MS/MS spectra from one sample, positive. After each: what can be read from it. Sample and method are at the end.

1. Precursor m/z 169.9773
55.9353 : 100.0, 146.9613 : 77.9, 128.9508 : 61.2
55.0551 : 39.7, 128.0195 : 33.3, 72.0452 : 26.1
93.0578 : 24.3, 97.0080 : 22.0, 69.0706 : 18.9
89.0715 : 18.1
Likely iron adduct ion: FeC4H6N2O2+. It comes off at 1.0 min.

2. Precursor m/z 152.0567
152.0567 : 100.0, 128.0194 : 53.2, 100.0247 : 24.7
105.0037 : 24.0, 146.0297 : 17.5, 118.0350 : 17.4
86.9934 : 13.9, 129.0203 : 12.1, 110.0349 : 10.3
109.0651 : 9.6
Composition C5H6N5O+; not identified further. A better scan would help confirm this. Some main peaks are unassigned, so the spectrum may be mixed. It comes off at 1.0 min.

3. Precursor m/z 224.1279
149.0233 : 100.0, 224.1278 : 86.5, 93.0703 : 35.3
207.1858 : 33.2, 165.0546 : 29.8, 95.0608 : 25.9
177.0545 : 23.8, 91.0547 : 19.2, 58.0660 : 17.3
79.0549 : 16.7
Tentative composition C12H18NO3+. It comes off at 1.0 min.

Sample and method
Study organism: Water
Study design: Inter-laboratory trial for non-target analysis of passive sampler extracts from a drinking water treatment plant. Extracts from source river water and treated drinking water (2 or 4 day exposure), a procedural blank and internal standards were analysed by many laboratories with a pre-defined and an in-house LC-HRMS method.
Material: river water passive sampler extract
Method: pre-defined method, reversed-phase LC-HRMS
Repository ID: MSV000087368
